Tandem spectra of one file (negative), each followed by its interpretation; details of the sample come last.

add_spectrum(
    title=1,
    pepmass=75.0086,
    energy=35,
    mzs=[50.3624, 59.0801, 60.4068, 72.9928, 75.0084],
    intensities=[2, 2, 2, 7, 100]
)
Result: Ion formula C2H3O3-; adduct and structure open. A better scan would help confirm this. Observed at 3.3 min.

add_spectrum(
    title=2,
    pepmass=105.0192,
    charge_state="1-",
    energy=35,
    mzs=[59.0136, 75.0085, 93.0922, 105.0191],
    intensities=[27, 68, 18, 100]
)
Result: Tentative composition C3H5O4-. Observed at 3.3 min.
Peak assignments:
  59.0136: C2H3O2- (CH2O2 lost)
  75.0085: C2H3O3- (CH2O lost)
  105.0191: C3H5O4- (precursor)

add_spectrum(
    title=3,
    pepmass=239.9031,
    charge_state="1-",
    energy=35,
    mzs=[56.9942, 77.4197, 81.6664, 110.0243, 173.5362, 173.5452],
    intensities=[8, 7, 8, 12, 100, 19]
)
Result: Reads as inorganic or metal-containing ion. A better scan would help confirm this. Observed at 3.3 min.

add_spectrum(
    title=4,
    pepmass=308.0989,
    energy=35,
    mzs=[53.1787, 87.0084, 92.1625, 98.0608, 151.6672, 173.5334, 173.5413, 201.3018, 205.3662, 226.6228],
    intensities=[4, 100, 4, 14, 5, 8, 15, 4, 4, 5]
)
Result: Likely N-acetylneuraminate, CC(=O)NC1C(O)CC(O)(C(=O)O)OC1C(O)C(O)CO or a close isomer (C11H19NO9, [M-H]-). Class: Organooxygen compounds. Observed at 3.3 min.
Ranked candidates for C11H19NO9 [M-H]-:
  N-acetylneuraminate, CC(=O)NC1C(O)CC(O)(C(=O)O)OC1C(O)C(O)CO, p=0.08
  Aceneuramic acid, CC(=O)NC(C(O)CC(=O)C(=O)O)C(O)C(O)C(O)CO, p=0.08
  something else, p=0.84
Peak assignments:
  87.0084: C3H3O3-
  98.0608: C5H8NO-

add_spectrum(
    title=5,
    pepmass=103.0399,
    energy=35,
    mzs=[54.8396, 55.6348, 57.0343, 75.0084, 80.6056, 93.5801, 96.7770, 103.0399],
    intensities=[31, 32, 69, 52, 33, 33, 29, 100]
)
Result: Ion formula C4H7O3-; adduct and structure open. A better scan would help confirm this. Observed at 3.3 min.

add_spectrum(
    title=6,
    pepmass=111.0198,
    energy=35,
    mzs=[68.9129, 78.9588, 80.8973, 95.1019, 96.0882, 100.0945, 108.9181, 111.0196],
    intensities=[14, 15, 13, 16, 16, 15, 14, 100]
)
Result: Tentative composition C4H3N2O2-. A better scan would help confirm this. Some main peaks are unassigned, so the spectrum may be mixed. Observed at 3.3 min.

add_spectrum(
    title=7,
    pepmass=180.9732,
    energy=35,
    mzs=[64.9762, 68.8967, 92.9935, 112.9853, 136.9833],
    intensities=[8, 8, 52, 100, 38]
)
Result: [M-H+HCOONa]- of C2HF3O2, probably Trifluoroacetic acid, O=C(O)C(F)(F)F. Another ion of the same compound would help confirm this. The spectrum may be mixed. Observed at 3.3 min.
Peak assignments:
  112.9853: C2F3O2- (CHNaO2 lost)
  136.9833: C2HF3NaO2- (CO2 lost)

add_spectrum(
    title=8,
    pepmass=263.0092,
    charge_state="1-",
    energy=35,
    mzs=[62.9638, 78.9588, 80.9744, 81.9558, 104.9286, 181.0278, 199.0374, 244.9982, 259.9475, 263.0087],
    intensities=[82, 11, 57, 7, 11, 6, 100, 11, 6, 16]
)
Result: Tentative composition C5H13O8P2-. Observed at 3.3 min.
Peak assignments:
  78.9588: O3P-
  80.9744: H2O3P-
  244.9982: C5H11O7P2- (H2O lost)
  263.0087: C5H13O8P2- (precursor)

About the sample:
Species: Homo sapiens
MS platform: Thermo Fusion Tribrid Orbitrap
Study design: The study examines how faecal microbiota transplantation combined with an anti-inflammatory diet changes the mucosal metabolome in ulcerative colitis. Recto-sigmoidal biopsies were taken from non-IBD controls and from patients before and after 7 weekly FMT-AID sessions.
Clinical group: ulcerative colitis
Treatment: after FMT-AID
Material: colon biopsy
This injection: sample source: Biopsy; factor: Post-FMT
Title: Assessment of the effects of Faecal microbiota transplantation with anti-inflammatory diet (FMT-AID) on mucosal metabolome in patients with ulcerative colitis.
